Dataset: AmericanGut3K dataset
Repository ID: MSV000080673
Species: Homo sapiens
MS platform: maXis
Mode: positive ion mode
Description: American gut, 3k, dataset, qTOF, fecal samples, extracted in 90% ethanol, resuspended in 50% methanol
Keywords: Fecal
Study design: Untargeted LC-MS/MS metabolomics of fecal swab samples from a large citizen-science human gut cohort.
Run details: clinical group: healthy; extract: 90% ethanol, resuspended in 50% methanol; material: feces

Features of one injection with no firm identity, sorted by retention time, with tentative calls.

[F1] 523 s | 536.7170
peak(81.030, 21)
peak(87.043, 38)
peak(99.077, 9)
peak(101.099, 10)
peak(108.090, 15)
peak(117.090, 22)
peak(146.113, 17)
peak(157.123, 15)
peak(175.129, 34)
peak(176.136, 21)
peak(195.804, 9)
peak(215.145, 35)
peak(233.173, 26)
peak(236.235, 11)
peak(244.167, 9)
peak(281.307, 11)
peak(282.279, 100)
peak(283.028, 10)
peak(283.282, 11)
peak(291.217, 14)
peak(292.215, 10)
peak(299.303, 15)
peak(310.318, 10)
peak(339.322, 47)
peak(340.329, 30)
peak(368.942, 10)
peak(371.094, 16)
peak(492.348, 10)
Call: Low-mass fragments fit 157.123 C9H17O2+, 87.043 C4H7O2+. No formula scored well. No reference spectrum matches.

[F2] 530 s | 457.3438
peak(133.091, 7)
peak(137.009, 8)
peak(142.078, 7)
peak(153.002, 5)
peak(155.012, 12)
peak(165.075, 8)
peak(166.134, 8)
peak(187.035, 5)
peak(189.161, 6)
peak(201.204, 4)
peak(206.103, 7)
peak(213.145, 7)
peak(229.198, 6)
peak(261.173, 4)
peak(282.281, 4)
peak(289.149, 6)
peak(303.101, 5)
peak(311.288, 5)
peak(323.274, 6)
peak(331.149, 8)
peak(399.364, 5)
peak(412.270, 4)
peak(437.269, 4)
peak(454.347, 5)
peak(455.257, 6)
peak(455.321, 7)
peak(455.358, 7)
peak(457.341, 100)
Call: Tentative composition C28H45N2O3+. This scan alone may not settle the call.

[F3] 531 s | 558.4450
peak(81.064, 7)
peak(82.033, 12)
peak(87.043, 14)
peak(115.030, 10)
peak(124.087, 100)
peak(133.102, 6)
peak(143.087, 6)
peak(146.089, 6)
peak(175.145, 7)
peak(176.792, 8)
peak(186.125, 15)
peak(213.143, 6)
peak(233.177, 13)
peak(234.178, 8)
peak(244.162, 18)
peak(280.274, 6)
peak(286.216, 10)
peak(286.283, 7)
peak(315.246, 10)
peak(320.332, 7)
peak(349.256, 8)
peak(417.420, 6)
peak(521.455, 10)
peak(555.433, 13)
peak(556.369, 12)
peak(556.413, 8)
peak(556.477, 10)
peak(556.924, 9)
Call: Low-mass fragments fit 133.102 C10H13+. No formula scored well. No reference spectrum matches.

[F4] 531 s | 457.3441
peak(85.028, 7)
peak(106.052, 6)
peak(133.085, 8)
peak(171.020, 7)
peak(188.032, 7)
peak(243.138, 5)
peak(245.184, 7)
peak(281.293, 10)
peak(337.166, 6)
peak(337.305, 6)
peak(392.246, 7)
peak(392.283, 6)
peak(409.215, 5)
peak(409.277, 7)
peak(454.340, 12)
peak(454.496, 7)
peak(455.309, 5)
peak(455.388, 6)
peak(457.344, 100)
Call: Tentative composition C28H45N2O3+. This scan alone may not settle the call.

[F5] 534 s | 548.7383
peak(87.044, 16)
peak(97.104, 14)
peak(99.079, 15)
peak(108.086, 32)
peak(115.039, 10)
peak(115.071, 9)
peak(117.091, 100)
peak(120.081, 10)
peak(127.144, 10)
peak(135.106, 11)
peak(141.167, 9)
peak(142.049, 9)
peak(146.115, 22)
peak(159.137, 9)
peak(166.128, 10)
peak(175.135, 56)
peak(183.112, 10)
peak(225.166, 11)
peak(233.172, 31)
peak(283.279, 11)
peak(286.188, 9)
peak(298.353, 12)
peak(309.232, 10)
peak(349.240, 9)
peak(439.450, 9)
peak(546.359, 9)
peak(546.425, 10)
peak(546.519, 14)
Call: Low-mass fragments fit 120.081 C8H10N+, 117.091 C6H13O2+, 115.039 C5H7O3+, 87.044 C4H7O2+. No formula scored well. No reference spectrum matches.

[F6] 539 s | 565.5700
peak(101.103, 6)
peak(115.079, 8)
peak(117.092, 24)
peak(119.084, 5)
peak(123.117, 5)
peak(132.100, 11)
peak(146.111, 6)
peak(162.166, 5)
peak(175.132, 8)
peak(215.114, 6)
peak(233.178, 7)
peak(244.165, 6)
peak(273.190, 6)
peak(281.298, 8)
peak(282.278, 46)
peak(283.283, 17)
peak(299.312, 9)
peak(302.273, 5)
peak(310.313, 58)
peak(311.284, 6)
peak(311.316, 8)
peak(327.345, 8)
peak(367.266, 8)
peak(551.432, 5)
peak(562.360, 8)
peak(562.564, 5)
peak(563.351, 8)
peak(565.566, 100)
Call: Tentative composition C36H73N2O2+. This scan alone may not settle the call.

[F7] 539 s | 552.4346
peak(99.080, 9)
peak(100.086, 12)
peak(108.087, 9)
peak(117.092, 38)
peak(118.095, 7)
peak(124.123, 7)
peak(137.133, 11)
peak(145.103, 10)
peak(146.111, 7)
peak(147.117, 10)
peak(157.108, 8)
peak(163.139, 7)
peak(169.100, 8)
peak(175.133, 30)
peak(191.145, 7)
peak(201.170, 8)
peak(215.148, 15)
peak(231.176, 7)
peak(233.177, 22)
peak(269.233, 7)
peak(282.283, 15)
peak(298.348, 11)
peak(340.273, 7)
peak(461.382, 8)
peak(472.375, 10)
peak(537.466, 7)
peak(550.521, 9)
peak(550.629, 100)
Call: Low-mass fragments fit 169.100 C13H13+, 157.108 C6H13N4O+, 147.117 C11H15+, 137.133 C10H17+, 117.092 C6H13O2+, 100.086 C4H10N3+. No formula scored well. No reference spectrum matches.

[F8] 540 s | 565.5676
peak(81.072, 4)
peak(101.097, 4)
peak(117.091, 26) = C6H13O2+
peak(123.113, 7)
peak(127.145, 4)
peak(175.136, 15) = C12H17N+•
peak(177.164, 4) = C13H21+
peak(215.142, 4)
peak(233.137, 4)
peak(233.183, 4)
peak(249.170, 4)
peak(281.299, 13)
peak(282.279, 68) = C18H36NO+
peak(283.286, 15)
peak(299.309, 23)
peak(300.308, 11)
peak(309.246, 4)
peak(309.326, 19) = C20H41N2+
peak(310.310, 59) = C20H40NO+
peak(311.313, 13)
peak(312.317, 5)
peak(321.257, 4)
peak(327.340, 12)
peak(477.378, 4)
peak(562.331, 7)
peak(563.334, 5)
peak(563.375, 7)
peak(565.565, 100) = precursor
Call: Tentative composition C36H73N2O2+.
Structure candidates for C36H72N2O2 [M+H]+, most likely first: 29% N-[2-(hexadecanoylamino)ethyl]octadecanamide, CCCCCCCCCCCCCCCCCC(=O)NCCNC(=O)CCCCCCCCCCCCCCC; 11% N-[4-(hexadecanoylamino)butyl]hexadecanamide, CCCCCCCCCCCCCCCC(=O)NCCCCNC(=O)CCCCCCCCCCCCCCC; 60% none of these

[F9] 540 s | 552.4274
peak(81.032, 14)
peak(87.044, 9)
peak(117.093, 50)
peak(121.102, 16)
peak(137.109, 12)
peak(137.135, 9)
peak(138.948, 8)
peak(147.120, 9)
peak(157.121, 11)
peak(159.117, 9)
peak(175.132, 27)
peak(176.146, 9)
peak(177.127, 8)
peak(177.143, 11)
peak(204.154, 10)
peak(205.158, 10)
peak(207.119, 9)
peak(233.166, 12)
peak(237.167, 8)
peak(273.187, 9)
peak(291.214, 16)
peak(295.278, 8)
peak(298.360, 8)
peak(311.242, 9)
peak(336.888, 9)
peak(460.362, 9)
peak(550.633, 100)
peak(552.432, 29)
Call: Low-mass fragments fit 159.117 C12H15+, 87.044 C4H7O2+. No formula scored well. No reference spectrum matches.

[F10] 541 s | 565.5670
peak(81.031, 3)
peak(89.059, 4)
peak(99.079, 3)
peak(117.090, 6) = C6H13O2+
peak(132.103, 4) = C6H14NO2+
peak(135.119, 3)
peak(147.082, 4)
peak(175.136, 6)
peak(221.149, 4)
peak(224.165, 3)
peak(244.167, 3)
peak(281.294, 12) = C18H37N2+
peak(282.279, 85) = C18H36NO+
peak(283.285, 14)
peak(284.280, 5)
peak(299.304, 26) = C18H39N2O+
peak(300.311, 6)
peak(309.328, 15) = C20H41N2+
peak(310.311, 66) = C20H40NO+
peak(311.314, 14)
peak(327.333, 13)
peak(328.338, 3)
peak(349.264, 3)
peak(435.385, 3)
peak(467.298, 3)
peak(563.260, 3)
peak(563.368, 6)
peak(565.568, 100) = precursor
Call: [M+H]+ of C36H72N2O2; probably N-[2-(hexadecanoylamino)ethyl]octadecanamide, CCCCCCCCCCCCCCCCCC(=O)NCCNC(=O)CCCCCCCCCCCCCCC or a near isomer.
Structure candidates for C36H72N2O2 [M+H]+, most likely first: 71% N-[2-(hexadecanoylamino)ethyl]octadecanamide, CCCCCCCCCCCCCCCCCC(=O)NCCNC(=O)CCCCCCCCCCCCCCC; 29% none of these

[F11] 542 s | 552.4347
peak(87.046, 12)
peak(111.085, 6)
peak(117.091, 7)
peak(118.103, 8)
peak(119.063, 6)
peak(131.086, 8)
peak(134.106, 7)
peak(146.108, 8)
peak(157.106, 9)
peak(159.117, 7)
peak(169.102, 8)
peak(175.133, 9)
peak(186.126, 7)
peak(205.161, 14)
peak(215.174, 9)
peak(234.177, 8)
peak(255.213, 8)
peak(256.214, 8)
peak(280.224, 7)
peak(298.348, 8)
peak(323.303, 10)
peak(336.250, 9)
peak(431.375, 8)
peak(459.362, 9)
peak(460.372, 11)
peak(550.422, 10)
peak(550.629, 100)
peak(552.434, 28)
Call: Low-mass fragments fit 169.102 C13H13+, 159.117 C12H15+. No formula scored well. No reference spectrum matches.

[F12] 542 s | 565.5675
peak(95.086, 2)
peak(105.069, 2)
peak(117.086, 3)
peak(137.107, 2)
peak(163.109, 2)
peak(186.129, 2)
peak(195.120, 2)
peak(281.294, 16) = C18H37N2+
peak(282.281, 58)
peak(283.283, 20)
peak(284.287, 2)
peak(299.306, 15) = C18H39N2O+
peak(309.328, 9)
peak(310.311, 62) = C20H40NO+
peak(311.310, 15)
peak(312.318, 3)
peak(327.337, 13) = C20H43N2O+
peak(487.326, 2)
peak(506.348, 2)
peak(562.323, 3)
peak(563.373, 3)
peak(565.569, 100) = precursor
Call: [M+H]+ of C36H72N2O2; probably N-[2-(hexadecanoylamino)ethyl]octadecanamide, CCCCCCCCCCCCCCCCCC(=O)NCCNC(=O)CCCCCCCCCCCCCCC or a near isomer. Class: Fatty Acyls. This scan alone may not settle the call.
Structure candidates for C36H72N2O2 [M+H]+, most likely first: 74% N-[2-(hexadecanoylamino)ethyl]octadecanamide, CCCCCCCCCCCCCCCCCC(=O)NCCNC(=O)CCCCCCCCCCCCCCC; 26% none of these

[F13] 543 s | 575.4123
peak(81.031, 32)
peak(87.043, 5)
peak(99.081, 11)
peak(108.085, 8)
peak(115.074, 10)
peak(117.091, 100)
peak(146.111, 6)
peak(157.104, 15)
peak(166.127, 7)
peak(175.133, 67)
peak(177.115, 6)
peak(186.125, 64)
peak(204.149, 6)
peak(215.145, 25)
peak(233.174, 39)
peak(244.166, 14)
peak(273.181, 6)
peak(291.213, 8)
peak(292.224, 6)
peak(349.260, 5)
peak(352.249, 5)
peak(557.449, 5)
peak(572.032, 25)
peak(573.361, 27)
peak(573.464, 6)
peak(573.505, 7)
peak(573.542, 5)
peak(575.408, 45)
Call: Low-mass fragments fit 117.091 C6H13O2+, 99.081 C6H11O+, 87.043 C4H7O2+. No formula scored well. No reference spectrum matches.

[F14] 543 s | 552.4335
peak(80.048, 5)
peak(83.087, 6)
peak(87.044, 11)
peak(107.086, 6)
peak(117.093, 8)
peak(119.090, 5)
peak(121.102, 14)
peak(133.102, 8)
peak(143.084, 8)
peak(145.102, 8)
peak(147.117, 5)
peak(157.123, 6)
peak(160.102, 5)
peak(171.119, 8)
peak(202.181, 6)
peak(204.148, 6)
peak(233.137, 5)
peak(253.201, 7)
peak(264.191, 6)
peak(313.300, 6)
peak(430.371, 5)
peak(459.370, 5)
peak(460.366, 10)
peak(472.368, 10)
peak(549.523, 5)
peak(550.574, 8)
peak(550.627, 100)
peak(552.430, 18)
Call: Low-mass fragments fit 157.123 C9H17O2+, 147.117 C11H15+, 121.102 C9H13+, 107.086 C8H11+, 87.044 C4H7O2+. No formula scored well. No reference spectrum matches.

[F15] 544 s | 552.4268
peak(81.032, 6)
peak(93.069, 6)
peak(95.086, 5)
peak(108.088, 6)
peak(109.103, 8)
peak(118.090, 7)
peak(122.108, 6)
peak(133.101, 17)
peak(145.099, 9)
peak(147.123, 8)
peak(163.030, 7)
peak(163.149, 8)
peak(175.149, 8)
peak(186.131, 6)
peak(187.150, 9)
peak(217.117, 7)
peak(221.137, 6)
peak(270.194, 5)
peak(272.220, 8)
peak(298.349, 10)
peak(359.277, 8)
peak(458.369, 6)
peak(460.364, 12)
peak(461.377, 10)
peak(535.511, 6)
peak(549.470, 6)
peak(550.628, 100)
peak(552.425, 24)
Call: Tentative composition C32H58NO6+.

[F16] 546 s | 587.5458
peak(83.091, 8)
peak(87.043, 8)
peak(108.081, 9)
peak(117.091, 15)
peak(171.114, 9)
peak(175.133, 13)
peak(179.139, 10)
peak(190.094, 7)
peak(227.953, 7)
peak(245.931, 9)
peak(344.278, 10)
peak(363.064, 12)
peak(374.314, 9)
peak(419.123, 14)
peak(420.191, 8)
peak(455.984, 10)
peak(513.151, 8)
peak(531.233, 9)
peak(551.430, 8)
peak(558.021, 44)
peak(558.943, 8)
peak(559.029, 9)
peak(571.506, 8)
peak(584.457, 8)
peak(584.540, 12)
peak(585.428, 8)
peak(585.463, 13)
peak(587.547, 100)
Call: Tentative composition C36H72N2NaO2+. This ion alone may not settle the call.

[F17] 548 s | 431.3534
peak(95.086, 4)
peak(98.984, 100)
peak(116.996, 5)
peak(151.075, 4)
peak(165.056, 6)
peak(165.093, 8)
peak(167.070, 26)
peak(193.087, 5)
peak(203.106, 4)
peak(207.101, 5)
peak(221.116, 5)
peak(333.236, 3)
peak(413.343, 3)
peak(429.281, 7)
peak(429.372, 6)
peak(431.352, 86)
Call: Composition C28H47O3+; not identified further. This scan alone may not settle the call.

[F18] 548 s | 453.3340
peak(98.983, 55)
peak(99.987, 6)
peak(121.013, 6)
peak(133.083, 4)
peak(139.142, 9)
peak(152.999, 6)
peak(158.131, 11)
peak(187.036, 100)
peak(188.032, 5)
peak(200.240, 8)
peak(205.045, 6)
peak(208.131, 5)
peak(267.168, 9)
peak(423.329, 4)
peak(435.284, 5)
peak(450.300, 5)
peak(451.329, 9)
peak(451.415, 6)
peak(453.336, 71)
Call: Tentative composition C30H45O3+. This scan alone may not settle the call. Much of the strong signal is not assigned to this ion.

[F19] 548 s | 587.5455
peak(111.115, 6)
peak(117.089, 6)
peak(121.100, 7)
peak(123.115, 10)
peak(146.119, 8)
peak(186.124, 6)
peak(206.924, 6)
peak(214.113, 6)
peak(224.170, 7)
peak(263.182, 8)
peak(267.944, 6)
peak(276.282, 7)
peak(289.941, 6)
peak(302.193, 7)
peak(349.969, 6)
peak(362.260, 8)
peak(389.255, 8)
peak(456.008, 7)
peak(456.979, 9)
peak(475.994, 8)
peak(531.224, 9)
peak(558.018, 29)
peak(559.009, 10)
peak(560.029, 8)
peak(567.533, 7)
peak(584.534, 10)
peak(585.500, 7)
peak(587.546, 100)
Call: Tentative composition C36H72N2NaO2+. This ion alone may not settle the call.
